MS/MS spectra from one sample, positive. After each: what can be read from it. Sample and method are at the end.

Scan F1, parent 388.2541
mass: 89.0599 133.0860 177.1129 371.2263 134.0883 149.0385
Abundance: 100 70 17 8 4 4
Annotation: [M+NH4]+ of C16H34O9, probably Octaethylene glycol, OCCOCCOCCOCCOCCOCCOCCOCCO. It comes off at 4.4 min.
Assigned peaks: 371.2263 = C16H35O9+ | 177.1129 = C8H17O4+ | 133.0860 = C6H13O3+ | 89.0599 = C4H9O2+
Chance of each structure for C16H34O9 [M+NH4]+: 89% Octaethylene glycol, OCCOCCOCCOCCOCCOCCOCCOCCO | 11% something else

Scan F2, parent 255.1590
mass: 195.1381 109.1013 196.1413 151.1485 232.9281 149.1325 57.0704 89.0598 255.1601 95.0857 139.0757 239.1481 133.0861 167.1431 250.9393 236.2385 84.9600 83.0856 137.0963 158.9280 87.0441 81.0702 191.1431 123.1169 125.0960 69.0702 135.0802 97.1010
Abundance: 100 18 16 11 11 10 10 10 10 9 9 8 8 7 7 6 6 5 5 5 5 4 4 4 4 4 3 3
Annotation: Ion C14H23O4+, likely [M+H]+ of C14H22O4; structure open. It comes off at 4.2 min.
Assigned peaks: 255.1601 = precursor | 195.1381 = C12H19O2+ | 191.1431 = C13H19O+ | 167.1431 = C11H19O+ | 151.1485 = C11H19+ | 149.1325 = C11H17+ | 139.0757 = C8H11O2+ | 137.0963 = C9H13O+ | 109.1013 = C8H13+ | 95.0857 = C7H11+ | 87.0441 = C4H7O2+ | 83.0856 = C6H11+ | 81.0702 = C6H9+ | 57.0704 = C4H9+

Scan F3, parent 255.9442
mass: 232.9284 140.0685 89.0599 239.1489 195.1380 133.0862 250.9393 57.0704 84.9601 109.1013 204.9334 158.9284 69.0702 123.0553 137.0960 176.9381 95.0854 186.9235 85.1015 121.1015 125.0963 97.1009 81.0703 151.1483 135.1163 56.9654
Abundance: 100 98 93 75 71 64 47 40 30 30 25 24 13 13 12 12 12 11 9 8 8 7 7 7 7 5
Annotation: Reads as inorganic or metal-containing ion. This scan alone may not settle the call. It comes off at 4.4 min.

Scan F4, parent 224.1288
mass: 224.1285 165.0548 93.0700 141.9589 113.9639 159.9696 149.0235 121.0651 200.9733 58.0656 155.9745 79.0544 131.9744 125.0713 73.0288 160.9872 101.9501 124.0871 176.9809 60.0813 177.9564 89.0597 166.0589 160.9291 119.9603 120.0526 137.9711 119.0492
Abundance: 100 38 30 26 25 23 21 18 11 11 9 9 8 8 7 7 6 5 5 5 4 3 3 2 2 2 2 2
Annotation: Ion formula probably C12H18NO3+. It comes off at 4.4 min.

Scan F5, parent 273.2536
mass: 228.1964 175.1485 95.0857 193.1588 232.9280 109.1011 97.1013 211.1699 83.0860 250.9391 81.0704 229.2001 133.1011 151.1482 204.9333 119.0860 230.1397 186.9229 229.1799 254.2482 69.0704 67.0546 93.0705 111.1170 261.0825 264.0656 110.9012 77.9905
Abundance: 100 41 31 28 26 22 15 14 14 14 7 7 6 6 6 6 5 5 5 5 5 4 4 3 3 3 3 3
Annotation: Mass differences fit C2H7N to 228.1964. By mass alone: 151.1482 C11H19+, 109.1011 C8H13+, 97.1013 C7H13+, 95.0857 C7H11+, 83.0860 C6H11+. Formula candidates: C15H33N2O2+ 0.16. It comes off at 4.1 min.

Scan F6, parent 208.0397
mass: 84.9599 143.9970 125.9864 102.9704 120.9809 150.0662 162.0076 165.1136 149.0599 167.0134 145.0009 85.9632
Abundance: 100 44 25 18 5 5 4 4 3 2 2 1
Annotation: Likely calcium adduct ion: CaC7H10N3O2+. It comes off at 4.1 min.

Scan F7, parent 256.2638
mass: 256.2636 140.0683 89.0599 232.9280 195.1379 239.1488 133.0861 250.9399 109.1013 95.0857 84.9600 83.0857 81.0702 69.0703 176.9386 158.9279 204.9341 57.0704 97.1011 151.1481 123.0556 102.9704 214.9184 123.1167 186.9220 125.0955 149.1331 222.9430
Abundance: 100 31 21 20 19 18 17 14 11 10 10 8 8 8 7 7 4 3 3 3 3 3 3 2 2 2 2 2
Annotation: Ion formula probably C16H34NO+. This scan alone may not settle the call. Some main peaks are unassigned, so the spectrum may be mixed. It comes off at 4.2 min.

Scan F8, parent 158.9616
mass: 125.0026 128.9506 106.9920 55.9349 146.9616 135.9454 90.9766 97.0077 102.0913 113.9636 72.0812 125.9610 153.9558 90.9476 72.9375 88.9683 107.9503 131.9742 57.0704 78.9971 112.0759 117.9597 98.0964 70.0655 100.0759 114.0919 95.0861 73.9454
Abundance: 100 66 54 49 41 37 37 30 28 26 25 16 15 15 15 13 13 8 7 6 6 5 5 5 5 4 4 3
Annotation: Reads as inorganic or metal-containing ion. It comes off at 4.3 min.

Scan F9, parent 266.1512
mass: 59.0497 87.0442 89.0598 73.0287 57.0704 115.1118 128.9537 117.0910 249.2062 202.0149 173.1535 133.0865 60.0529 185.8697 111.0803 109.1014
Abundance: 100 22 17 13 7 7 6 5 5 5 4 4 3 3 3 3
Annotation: Ion formula probably C13H25KNO2+. Another ion of the same compound would help confirm this. It comes off at 4.1 min.
Assigned peaks: 117.0910 = C6H13O2+ | 115.1118 = C7H15O+ | 87.0442 = C4H7O2+ | 73.0287 = C3H5O2+ | 59.0497 = C3H7O+ | 57.0704 = C4H9+

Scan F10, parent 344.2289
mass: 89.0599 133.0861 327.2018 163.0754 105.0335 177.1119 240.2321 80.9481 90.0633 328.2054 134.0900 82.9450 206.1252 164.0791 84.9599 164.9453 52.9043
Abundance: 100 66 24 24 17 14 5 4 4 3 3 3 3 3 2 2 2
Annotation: [M+NH4]+ of C14H30O8, probably heptaethylene glycol, OCCOCCOCCOCCOCCOCCOCCO. It comes off at 4.4 min.
Assigned peaks: 327.2018 = C14H31O8+ | 177.1119 = C8H17O4+ | 163.0754 = C10H11O2+ | 133.0861 = C6H13O3+ | 105.0335 = C7H5O+ | 89.0599 = C4H9O2+
Chance of each structure for C14H30O8 [M+NH4]+: 87% heptaethylene glycol, OCCOCCOCCOCCOCCOCCOCCO | 13% something else

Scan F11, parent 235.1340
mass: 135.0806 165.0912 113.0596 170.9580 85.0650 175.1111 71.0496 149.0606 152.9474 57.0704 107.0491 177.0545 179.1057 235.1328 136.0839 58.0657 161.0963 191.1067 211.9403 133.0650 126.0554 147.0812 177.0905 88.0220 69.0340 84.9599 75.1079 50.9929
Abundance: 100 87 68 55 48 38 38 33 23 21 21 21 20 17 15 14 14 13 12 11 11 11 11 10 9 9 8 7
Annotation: Ion C14H19O3+, likely [M+H]+ of C14H18O3; structure open. It comes off at 4.4 min.
Assigned peaks: 235.1328 = precursor | 191.1067 = C12H15O2+ | 177.0905 = C11H13O2+ | 177.0545 = C10H9O3+ | 175.1111 = C12H15O+ | 165.0912 = C10H13O2+ | 161.0963 = C11H13O+ | 149.0606 = C9H9O2+ | 147.0812 = C10H11O+ | 135.0806 = C9H11O+ | 133.0650 = C9H9O+ | 113.0596 = C6H9O2+ | 107.0491 = C7H7O+ | 85.0650 = C5H9O+ | 71.0496 = C4H7O+ | 69.0340 = C4H5O+ | 57.0704 = C4H9+

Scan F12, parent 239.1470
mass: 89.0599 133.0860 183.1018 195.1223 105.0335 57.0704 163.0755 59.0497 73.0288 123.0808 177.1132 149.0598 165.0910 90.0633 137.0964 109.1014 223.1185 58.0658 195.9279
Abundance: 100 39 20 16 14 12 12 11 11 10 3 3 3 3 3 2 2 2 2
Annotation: By mass alone: 123.0808 C8H11O+, 59.0497 C3H7O+, 57.0704 C4H9+. It comes off at 4.2 min.

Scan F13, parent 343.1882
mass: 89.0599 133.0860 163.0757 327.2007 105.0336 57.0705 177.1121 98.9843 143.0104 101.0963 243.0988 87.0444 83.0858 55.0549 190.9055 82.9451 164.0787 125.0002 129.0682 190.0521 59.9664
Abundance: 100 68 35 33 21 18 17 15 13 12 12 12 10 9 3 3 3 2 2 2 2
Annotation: Ion formula probably C19H28NaO4+. Another ion of the same compound would help confirm this. It comes off at 4.1 min.
Assigned peaks: 243.0988 = C13H16NaO3+ | 163.0757 = C10H11O2+ | 143.0104 = C7H4NaO2+ | 105.0336 = C7H5O+ | 101.0963 = C6H13O+ | 87.0444 = C4H7O2+ | 83.0858 = C6H11+ | 57.0705 = C4H9+ | 55.0549 = C4H7+

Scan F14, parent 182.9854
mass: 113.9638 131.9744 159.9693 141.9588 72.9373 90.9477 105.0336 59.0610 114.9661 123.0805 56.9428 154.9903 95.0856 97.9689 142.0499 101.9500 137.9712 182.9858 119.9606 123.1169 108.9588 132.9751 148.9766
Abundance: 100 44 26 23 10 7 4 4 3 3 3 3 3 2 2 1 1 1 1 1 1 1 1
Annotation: Reads as inorganic or metal-containing ion. It comes off at 4.2 min.

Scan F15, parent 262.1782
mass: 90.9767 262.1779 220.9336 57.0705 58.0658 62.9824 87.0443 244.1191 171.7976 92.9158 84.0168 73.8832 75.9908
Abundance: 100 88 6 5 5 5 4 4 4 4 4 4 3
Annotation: Reads as inorganic or metal-containing ion. It comes off at 4.3 min.

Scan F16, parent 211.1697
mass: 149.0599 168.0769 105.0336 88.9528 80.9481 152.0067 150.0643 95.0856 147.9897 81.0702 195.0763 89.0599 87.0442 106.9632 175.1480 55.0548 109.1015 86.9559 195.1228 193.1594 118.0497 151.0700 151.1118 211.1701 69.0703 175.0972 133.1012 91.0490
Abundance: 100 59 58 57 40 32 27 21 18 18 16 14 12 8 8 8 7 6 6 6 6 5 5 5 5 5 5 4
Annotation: Ion formula probably C13H23O2+. Some main peaks are unassigned, so the spectrum may be mixed. It comes off at 4.1 min.

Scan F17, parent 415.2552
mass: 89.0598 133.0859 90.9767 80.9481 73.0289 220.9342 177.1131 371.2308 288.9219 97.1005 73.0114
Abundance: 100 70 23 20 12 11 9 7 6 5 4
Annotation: [M+H]+ of C18H38O10, probably Nonaethylene glycol, OCCOCCOCCOCCOCCOCCOCCOCCOCCO. It comes off at 4.3 min.
Assigned peaks: 177.1131 = C8H17O4+ | 133.0859 = C6H13O3+ | 97.1005 = C7H13+ | 89.0598 = C4H9O2+ | 73.0289 = C3H5O2+
Chance of each structure for C18H38O10 [M+H]+: 88% Nonaethylene glycol, OCCOCCOCCOCCOCCOCCOCCOCCOCCO | 12% something else

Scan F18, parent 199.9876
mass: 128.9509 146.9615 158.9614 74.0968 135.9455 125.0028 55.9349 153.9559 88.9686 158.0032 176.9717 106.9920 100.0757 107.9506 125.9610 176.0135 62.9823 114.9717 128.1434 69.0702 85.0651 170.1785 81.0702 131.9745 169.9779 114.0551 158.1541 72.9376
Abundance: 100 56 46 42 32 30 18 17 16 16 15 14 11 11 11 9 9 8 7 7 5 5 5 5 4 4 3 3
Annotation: Reads as inorganic or metal-containing ion. It comes off at 4.4 min.

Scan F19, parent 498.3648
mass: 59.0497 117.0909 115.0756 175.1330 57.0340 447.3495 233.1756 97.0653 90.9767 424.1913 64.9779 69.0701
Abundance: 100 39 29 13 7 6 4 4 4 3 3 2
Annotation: Ion C24H52NO9+, likely [M+NH4]+ of C24H48O9; structure open. It comes off at 4.1 min.
Assigned peaks: 233.1756 = C12H25O4+ | 175.1330 = C9H19O3+ | 117.0909 = C6H13O2+ | 115.0756 = C6H11O2+ | 59.0497 = C3H7O+ | 57.0340 = C3H5O+

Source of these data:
Mass spectrometer: Q Exactive
Run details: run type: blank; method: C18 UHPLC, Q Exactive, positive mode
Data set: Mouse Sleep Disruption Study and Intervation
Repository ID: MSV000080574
